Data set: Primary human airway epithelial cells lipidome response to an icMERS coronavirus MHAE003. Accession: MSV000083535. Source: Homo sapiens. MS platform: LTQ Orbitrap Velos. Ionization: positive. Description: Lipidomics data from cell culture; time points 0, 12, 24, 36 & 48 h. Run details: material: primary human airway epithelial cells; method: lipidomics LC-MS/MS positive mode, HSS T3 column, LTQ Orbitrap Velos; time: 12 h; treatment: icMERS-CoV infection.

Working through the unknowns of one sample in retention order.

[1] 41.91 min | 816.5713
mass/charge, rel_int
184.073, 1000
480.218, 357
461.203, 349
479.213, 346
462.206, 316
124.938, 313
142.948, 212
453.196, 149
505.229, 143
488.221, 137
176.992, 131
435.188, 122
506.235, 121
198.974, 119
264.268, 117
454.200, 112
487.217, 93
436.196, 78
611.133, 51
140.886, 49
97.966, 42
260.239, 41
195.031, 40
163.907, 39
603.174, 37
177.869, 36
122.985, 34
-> Composition C44H83NO10P+; not identified further. This scan alone may not settle the call.

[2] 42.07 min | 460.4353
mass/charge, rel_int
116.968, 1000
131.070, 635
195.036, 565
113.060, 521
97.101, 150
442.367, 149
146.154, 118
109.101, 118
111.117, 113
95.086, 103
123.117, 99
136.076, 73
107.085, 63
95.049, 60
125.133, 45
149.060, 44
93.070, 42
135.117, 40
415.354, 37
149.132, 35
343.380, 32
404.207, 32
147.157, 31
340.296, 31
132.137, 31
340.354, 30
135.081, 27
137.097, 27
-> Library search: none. Formula: undetermined. By mass alone: 146.154 C8H20NO+, 136.076 C8H10NO+, 123.117 C9H15+, 111.117 C8H15+, 109.101 C8H13+, 107.085 C8H11+, 97.101 C7H13+, 95.086 C7H11+.

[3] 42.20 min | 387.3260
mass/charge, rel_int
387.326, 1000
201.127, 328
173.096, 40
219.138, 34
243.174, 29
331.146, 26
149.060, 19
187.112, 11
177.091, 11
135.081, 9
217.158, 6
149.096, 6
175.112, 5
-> Tentative composition C26H43O2+. (p = 0.64).
Peak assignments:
- 149.060: C9H9O2+
- 173.096: C12H13O+
- 201.127: C14H17O+
- 219.138: C14H19O2+
- 243.174: C17H23O+
- 387.326: precursor

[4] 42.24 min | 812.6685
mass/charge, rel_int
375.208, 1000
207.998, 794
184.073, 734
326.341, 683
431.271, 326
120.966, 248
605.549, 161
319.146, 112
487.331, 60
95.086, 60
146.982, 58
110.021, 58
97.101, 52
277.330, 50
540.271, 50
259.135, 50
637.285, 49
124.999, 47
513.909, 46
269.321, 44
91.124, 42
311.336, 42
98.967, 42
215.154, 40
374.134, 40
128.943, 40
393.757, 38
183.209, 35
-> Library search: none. Formula: undetermined. By mass alone: 97.101 C7H13+, 95.086 C7H11+.

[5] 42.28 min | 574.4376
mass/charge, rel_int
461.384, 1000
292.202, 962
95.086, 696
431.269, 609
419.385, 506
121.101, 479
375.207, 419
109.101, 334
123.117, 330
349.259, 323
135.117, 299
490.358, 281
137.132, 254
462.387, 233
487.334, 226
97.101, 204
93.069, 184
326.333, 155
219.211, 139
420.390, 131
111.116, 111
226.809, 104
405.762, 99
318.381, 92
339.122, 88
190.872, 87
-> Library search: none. Formula: undetermined. By mass alone: 135.117 C10H15+, 123.117 C9H15+, 121.101 C9H13+, 111.116 C8H15+, 109.101 C8H13+, 97.101 C7H13+, 95.086 C7H11+, 93.069 C7H9+.

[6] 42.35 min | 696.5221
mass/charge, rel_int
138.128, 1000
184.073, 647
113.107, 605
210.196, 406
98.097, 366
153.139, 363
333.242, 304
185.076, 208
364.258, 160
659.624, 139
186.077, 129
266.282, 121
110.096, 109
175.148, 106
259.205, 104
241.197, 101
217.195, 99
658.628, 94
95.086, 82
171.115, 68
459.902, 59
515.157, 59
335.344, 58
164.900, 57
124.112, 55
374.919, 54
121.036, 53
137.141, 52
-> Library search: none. Formula: undetermined. By mass alone: 153.139 C9H17N2+, 138.128 C9H16N+, 124.112 C8H14N+, 113.107 C6H13N2+, 110.096 C7H12N+, 98.097 C6H12N+, 95.086 C7H11+.

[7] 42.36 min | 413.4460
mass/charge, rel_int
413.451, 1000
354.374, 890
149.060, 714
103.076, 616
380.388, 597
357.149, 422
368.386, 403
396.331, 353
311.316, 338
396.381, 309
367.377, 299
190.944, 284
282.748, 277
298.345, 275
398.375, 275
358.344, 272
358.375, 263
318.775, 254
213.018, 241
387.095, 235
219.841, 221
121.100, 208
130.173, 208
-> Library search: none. Formula: undetermined. Mass differences fit C3H9N to 354.374. By mass alone: 121.100 C9H13+.

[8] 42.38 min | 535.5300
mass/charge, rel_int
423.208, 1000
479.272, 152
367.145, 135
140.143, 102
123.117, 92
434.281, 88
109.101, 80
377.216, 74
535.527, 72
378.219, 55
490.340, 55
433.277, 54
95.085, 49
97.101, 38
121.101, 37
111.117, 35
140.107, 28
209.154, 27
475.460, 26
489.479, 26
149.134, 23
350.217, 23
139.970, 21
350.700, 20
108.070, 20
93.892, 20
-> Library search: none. Formula: undetermined. By mass alone: 140.143 C9H18N+, 123.117 C9H15+, 109.101 C8H13+.
